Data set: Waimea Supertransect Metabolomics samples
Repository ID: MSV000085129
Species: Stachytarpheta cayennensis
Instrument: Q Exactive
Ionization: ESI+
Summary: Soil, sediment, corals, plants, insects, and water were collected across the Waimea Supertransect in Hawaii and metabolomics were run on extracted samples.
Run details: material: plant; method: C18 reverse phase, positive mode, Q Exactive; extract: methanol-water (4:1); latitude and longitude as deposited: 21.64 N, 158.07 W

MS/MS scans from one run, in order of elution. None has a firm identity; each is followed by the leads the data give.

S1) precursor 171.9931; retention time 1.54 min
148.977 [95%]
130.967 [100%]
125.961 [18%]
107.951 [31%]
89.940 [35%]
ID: Likely inorganic or metal-containing ion. Estimated probability 0.80.

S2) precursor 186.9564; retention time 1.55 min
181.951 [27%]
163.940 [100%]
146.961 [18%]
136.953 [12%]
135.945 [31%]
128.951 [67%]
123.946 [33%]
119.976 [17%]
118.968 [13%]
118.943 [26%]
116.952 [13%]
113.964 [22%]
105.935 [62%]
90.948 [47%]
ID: Likely inorganic or metal-containing ion. Estimated probability 0.80.

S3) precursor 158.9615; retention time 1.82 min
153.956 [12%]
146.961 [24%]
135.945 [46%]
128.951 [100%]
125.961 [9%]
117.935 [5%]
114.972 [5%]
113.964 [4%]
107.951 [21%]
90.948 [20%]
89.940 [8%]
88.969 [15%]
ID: Likely inorganic or metal-containing ion. Estimated probability 0.80.

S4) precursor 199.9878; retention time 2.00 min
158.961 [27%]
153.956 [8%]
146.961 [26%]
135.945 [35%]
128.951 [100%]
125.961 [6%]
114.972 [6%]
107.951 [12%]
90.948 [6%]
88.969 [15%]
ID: Likely inorganic or metal-containing ion. Estimated probability 0.80.

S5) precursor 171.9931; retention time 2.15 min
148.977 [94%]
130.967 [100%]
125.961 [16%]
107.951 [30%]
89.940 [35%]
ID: Likely inorganic or metal-containing ion. Estimated probability 0.80.

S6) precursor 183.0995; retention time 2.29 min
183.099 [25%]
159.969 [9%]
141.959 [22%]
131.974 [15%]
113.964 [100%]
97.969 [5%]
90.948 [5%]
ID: Likely inorganic or metal-containing ion. Estimated probability 0.80.

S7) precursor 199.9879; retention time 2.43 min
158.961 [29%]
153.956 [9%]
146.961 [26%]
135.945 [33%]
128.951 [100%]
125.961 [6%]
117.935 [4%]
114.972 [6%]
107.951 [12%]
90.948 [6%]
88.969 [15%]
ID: Likely inorganic or metal-containing ion. Estimated probability 0.80.

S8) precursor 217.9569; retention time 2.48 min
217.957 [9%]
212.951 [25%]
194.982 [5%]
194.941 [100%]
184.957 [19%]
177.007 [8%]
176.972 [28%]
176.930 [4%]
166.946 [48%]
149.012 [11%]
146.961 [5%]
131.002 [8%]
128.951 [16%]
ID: Likely inorganic or metal-containing ion. Estimated probability 0.80.

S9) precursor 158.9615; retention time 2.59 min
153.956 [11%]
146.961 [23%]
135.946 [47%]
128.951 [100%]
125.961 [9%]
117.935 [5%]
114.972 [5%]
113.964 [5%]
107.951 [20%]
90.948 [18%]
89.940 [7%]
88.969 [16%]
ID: Likely inorganic or metal-containing ion. Estimated probability 0.80.

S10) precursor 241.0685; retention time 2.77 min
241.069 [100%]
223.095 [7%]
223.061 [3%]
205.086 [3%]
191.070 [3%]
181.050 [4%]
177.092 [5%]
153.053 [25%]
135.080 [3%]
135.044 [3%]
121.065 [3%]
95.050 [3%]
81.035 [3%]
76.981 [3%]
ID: Best ion formula, uncertain: C9H14NaO6+. Estimated probability 0.86.
Peak formulas, by exact mass: 81.035 C5H5O+ (C4H9NaO5 lost); 95.050 C6H7O+ (C3H7NaO5 lost); 121.065 C8H9O+ (CH5NaO5 lost); 135.044 C8H7O2+ (CH7NaO4 lost); 153.053 C6H10NaO3+ (C3H4O3 lost); 181.050 C9H9O4+ (H5NaO2 lost); 241.069 C9H14NaO6+ (precursor)
Ranked candidates for C9H14O6 [M+Na]+: Trimethyl 1,2,3-propanetricarboxylate, COC(=O)CC(CC(=O)OC)C(=O)OC 4%; trimethyl propane-1,1,3-tricarboxylate, COC(=O)CCC(C(=O)OC)C(=O)OC 3%; dimethyl 4-hydroxyoxane-2,6-dicarboxylate, COC(=O)C1CC(O)CC(C(=O)OC)O1 3%; other 90%

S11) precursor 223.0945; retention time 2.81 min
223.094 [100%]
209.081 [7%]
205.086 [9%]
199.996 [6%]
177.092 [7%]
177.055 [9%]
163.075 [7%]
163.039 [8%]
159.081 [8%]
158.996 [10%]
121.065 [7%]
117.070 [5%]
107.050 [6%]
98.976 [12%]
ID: Best ion formula, uncertain: C10H16NaO4+. A better scan would help confirm this.

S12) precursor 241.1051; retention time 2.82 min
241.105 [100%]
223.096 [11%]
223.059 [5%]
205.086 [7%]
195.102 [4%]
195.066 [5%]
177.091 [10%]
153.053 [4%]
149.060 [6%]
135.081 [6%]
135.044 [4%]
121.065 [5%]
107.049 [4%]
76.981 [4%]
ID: Best ion formula, uncertain: C10H18NaO5+. This ion alone may not settle the call. Estimated probability 0.69.
Peak formulas, by exact mass: 107.049 C7H7O+ (C3H11NaO4 lost); 121.065 C8H9O+ (C2H9NaO4 lost); 135.044 C8H7O2+ (C2H11NaO3 lost); 135.081 C9H11O+ (CH7NaO4 lost); 149.060 C9H9O2+ (CH9NaO3 lost); 153.053 C6H10NaO3+ (C4H8O2 lost); 223.096 C10H16NaO4+ (H2O lost); 241.105 C10H18NaO5+ (precursor)

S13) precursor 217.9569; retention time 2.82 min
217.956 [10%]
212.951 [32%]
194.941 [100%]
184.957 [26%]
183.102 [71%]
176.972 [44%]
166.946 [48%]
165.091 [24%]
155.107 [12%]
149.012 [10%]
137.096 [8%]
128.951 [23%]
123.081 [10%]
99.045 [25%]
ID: Likely inorganic or metal-containing ion. Estimated probability 0.80.

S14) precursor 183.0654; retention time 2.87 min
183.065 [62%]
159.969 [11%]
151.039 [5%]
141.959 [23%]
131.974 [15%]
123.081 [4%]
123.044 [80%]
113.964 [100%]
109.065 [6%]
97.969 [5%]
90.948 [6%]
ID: Ion C9H11O4+, likely [M+H]+ of C9H10O4; structure open. Much of the strong signal is not assigned to this ion.

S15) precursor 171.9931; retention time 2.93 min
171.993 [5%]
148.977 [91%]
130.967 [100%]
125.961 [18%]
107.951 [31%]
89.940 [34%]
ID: Likely inorganic or metal-containing ion. Estimated probability 0.80.

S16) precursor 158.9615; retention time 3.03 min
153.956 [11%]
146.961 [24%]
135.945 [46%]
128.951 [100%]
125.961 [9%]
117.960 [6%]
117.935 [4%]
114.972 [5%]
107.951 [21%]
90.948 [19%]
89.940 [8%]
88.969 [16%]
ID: Likely inorganic or metal-containing ion. Estimated probability 0.80.

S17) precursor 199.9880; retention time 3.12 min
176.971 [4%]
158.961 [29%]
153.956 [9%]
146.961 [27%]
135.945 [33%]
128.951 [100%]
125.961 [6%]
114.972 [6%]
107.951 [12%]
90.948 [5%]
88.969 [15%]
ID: Likely inorganic or metal-containing ion. Estimated probability 0.80.

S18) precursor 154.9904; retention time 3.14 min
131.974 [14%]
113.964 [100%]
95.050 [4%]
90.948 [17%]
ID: Reads as iron adduct ion (FeC4H7N2O+). Estimated probability 0.86.

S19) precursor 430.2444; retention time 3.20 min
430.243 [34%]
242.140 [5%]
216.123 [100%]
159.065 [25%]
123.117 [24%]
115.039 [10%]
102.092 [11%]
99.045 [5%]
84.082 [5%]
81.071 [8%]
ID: Likely COC(=O)CCC(=O)OCCN1C(C)(C)CC(OC(=O)CCC(=O)OC)CC1(C)C (C21H35NO8, [M+H]+). Estimated probability 0.78.
Peak formulas, by exact mass: 81.071 C6H9+; 84.082 C5H10N+ tetrahydropyridinium (piperidine type); 99.045 C5H7O2+; 102.092 C5H12NO+; 115.039 C5H7O3+ (*C(=O)CCC(=O)OC); 123.117 C9H15+; 159.065 C7H11O4+ (*CCOC(=O)CCC(=O)OC); 216.123 C10H18NO4+; 242.140 C12H20NO4+ (C9H16O4 lost); 430.243 C21H36NO8+ (precursor)
Ranked candidates for C21H35NO8 [M+H]+: COC(=O)CCC(=O)OCCN1C(C)(C)CC(OC(=O)CCC(=O)OC)CC1(C)C 78%; other 22%

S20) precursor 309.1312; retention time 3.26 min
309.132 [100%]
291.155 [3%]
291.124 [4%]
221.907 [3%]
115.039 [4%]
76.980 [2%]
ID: Best ion formula, uncertain: C14H22NaO6+. A better scan would help confirm this.

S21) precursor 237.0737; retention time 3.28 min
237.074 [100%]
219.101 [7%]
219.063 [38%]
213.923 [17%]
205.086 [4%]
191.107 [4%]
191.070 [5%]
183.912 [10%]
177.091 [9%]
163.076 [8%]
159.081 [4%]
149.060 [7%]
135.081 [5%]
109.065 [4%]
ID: Ion C10H14NaO5+, likely [M+Na]+ of C10H14O5; structure open.

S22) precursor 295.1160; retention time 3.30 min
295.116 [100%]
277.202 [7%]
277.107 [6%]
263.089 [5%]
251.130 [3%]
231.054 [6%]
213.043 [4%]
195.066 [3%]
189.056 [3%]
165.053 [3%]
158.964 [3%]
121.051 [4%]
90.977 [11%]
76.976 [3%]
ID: Mass differences fit H2O to 277.107, CH4O to 263.089.

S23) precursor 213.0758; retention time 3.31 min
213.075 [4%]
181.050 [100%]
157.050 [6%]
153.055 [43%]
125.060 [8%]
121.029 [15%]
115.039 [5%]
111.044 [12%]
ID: Ion C10H13O5+, likely [M+H]+ of C10H12O5; structure open. Estimated probability 0.86.
Peak formulas, by exact mass: 111.044 C6H7O2+ (C4H6O3 lost); 115.039 C5H7O3+ (C5H6O2 lost); 121.029 C7H5O2+ (C3H8O3 lost); 125.060 C7H9O2+ (C3H4O3 lost); 153.055 C8H9O3+ (C2H4O2 lost); 157.050 C7H9O4+ (C3H4O lost); 181.050 C9H9O4+ (CH4O lost); 213.075 C10H13O5+ (precursor)

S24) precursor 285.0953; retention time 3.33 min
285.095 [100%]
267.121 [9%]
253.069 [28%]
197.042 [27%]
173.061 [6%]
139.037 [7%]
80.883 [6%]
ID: Best ion formula, uncertain: C11H18NaO7+. A better scan would help confirm this. Estimated probability 0.73.
Peak formulas, by exact mass: 139.037 C5H8NaO3+ (C6H10O4 lost); 197.042 C7H10NaO5+ (C4H8O2 lost); 253.069 C10H14NaO6+ (CH4O lost); 285.095 C11H18NaO7+ (precursor)

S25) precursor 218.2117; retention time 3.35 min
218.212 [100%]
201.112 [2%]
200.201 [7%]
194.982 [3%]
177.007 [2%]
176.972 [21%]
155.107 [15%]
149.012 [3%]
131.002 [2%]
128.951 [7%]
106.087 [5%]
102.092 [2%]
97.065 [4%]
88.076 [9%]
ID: Ion formula C12H28NO2+; adduct and structure open.

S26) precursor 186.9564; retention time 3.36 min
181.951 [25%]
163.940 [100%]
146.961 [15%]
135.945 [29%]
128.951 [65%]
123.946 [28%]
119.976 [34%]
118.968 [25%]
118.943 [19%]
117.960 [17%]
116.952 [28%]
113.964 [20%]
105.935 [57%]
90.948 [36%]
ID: Likely inorganic or metal-containing ion. Estimated probability 0.80.

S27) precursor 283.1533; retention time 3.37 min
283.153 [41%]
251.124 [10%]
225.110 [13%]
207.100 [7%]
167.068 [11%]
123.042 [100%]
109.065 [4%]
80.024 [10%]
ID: Best ion formula, uncertain: C13H24NaO5+. Estimated probability 0.51.
Peak formulas, by exact mass: 109.065 C7H9O+ (C6H15NaO4 lost); 123.042 C5H8NaO2+ (C8H16O3 lost); 167.068 C7H12NaO3+ (C6H12O2 lost); 207.100 C10H16NaO3+ (C3H8O2 lost); 225.110 C10H18NaO4+ (C3H6O lost); 283.153 C13H24NaO5+ (precursor)

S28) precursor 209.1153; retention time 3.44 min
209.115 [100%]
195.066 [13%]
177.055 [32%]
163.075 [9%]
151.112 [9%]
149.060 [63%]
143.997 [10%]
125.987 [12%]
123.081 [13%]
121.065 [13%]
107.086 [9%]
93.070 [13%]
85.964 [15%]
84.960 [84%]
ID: Best ion formula, uncertain: C10H18NaO3+. This spectrum alone may not be enough to confirm it. Much of the strong signal is not assigned to this ion.

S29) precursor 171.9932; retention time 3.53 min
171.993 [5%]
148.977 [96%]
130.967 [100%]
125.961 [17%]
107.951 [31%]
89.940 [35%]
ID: Likely inorganic or metal-containing ion. Estimated probability 0.80.
